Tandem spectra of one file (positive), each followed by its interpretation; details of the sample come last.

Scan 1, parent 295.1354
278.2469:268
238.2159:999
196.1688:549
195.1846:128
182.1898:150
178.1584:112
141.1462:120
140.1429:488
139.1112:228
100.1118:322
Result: Low-mass fragments fit 100.1118 C6H14N+. Formula: undetermined. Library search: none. It comes off at 4610 s.

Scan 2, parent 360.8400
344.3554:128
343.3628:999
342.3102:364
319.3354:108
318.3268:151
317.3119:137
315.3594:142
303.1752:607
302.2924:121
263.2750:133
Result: Likely inorganic or metal-containing ion. This scan alone may not settle the call. It comes off at 4617 s.

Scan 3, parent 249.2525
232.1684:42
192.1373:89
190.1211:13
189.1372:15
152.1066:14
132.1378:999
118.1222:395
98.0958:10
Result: Low-mass fragments fit 132.1378 C7H18NO+, 118.1222 C6H16NO+. Formula: undetermined. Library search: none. It comes off at 4661 s.

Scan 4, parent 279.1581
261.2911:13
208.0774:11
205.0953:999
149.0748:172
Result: Best ion formula, uncertain: C16H23O4+. This scan alone may not settle the call. Some main peaks are unassigned, so the spectrum may be mixed. It comes off at 4666 s.

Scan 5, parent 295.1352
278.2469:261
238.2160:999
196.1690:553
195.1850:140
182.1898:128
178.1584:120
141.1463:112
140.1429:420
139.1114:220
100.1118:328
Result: Formula: undetermined. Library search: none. It comes off at 4668 s.

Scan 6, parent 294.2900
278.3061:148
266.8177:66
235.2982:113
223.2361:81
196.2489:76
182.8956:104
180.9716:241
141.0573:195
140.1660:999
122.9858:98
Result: The ion is C18H36N3+. This scan alone may not settle the call. Some main peaks are unassigned, so the spectrum may be mixed. It comes off at 4671 s.

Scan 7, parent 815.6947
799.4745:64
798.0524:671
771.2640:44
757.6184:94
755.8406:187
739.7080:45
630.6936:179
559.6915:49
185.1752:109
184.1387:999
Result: Best ion formula, uncertain: C47H96N2O6P+. This scan alone may not settle the call. It comes off at 4745 s.

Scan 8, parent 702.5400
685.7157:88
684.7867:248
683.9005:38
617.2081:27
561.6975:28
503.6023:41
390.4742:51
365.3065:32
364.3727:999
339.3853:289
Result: Best ion formula, uncertain: C39H77NO7P+. It comes off at 4799 s.

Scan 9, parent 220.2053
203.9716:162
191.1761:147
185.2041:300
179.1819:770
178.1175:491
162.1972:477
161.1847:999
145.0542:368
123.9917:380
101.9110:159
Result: Best ion formula, uncertain: C15H26N+. This scan alone may not settle the call. Some main peaks are unassigned, so the spectrum may be mixed. It comes off at 4828 s.

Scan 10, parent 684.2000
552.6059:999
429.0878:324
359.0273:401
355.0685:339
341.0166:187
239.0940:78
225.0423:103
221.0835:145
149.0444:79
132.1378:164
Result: Likely siloxane background ion. It comes off at 4828 s.

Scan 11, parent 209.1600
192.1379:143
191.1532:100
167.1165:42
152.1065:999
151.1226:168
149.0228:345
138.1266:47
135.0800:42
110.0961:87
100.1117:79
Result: Formula: undetermined. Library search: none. It comes off at 4853 s.

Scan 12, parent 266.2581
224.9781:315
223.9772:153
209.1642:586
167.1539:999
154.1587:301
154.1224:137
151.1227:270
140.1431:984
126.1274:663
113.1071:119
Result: Low-mass fragments fit 167.1539 C10H19N2+, 154.1587 C10H20N+, 151.1227 C9H15N2+, 140.1431 C9H18N+, 126.1274 C8H16N+, 113.1071 C6H13N2+. Formula candidates: C16H32N3+, score 0.14. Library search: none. It comes off at 4862 s.

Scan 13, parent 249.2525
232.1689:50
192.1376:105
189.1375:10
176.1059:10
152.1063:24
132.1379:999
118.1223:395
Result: Low-mass fragments fit 132.1379 C7H18NO+, 118.1223 C6H16NO+. Formula: undetermined. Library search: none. It comes off at 4907 s.

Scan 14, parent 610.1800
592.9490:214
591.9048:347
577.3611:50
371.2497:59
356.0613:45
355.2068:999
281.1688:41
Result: Likely siloxane background ion. This scan alone may not settle the call. It comes off at 4944 s.

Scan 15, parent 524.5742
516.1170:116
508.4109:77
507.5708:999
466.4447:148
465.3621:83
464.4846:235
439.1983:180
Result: Best ion formula, uncertain: C35H74NO+. It comes off at 4967 s.

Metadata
Sample origin: Homo sapiens
MS platform: LTQ Orbitrap Velos
Sample metadata: treatment: icMERS-CoV infection; method: lipidomics LC-MS/MS positive mode, HSS T3 column, LTQ Orbitrap Velos; material: primary human airway epithelial cells; time: 12 h
Dataset: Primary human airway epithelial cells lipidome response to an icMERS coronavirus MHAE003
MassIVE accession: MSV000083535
